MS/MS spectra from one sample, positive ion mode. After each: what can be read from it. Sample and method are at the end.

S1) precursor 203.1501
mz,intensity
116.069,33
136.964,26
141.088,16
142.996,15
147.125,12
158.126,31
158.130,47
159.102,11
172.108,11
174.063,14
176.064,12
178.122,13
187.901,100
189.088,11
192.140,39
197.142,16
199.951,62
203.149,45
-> Tentative composition C8H19N4O2+. This spectrum alone may not be enough to confirm it. Much of the strong signal is not assigned to this ion. RT 15.7 min. Collision energy 15.

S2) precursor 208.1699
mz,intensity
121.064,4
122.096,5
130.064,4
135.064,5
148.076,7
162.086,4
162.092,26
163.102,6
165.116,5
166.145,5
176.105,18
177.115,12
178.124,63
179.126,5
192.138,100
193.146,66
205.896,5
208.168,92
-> Formula candidates: C13H22NO+ (score 0.53, explains 49%). If right, neutral C13H21NO, [M+H]+. If C13H22NO+: fragments: 192.138 C12H18NO+, 178.124 C11H16NO+, 122.096 C8H12N+. RT 15.9 min. Collision energy 15.

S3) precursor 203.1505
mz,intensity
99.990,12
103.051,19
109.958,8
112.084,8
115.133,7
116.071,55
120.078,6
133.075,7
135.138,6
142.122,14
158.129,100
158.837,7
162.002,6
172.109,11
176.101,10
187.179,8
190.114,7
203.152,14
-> Neutral losses: CH5N to 172.109. Low-mass fragments fit 158.129 C7H16N3O+, 116.071 C5H10NO2+, 103.051 C3H7N2O2+. Formula candidates: C8H19N4O2+ (score 0.10, explains 42%). RT 15.4 min. Collision energy 15.

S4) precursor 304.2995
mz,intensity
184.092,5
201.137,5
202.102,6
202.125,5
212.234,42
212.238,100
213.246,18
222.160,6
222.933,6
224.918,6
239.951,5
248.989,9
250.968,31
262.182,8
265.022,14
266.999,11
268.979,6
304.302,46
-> [M]+ of C21H38N; a weak lead is Benzododecinium, CCCCCCCCCCCC[N+](C)(C)Cc1ccccc1 or something close to it. Class: Benzene and substituted derivatives. RT 15.5 min. Collision energy 15.
Fragment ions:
- 212.238 C14H30N+ (C7H8 lost)
- 304.302 C21H38N+ (precursor)
Possible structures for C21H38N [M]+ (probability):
- Benzododecinium, CCCCCCCCCCCC[N+](C)(C)Cc1ccccc1 0.26
- other 0.74

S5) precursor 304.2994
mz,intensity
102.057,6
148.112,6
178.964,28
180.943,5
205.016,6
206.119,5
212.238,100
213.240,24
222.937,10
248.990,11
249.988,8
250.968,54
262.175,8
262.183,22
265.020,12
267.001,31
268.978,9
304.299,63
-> [M]+ of C21H38N; a weak lead is Benzododecinium, CCCCCCCCCCCC[N+](C)(C)Cc1ccccc1 or something close to it. Much of the strong signal is not assigned to this ion. RT 15.7 min. Collision energy 15.

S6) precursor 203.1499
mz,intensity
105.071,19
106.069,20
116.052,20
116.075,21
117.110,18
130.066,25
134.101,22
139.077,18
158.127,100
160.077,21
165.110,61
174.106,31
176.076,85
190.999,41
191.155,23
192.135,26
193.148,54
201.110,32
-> Unknown. RT 16.0 min. Collision energy 15.

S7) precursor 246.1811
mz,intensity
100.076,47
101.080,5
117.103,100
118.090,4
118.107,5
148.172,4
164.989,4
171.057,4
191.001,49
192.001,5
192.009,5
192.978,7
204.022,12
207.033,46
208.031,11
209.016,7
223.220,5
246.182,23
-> Tentative composition C11H24N3O3+. RT 15.9 min. Collision energy 15.
Fragment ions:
- 100.076 C5H10NO+ (C6H14N2O2 lost)
- 117.103 C5H13N2O+ (C6H11NO2 lost)
- 246.182 C11H24N3O3+ (precursor)

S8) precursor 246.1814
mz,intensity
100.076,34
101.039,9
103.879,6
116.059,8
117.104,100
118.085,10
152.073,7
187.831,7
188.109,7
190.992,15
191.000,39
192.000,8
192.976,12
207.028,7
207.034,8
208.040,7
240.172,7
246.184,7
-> Low-mass fragments fit 100.076 C5H10NO+. RT 15.3 min. Collision energy 15.

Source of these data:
Acquired on: Waters SYNAPT G2-S
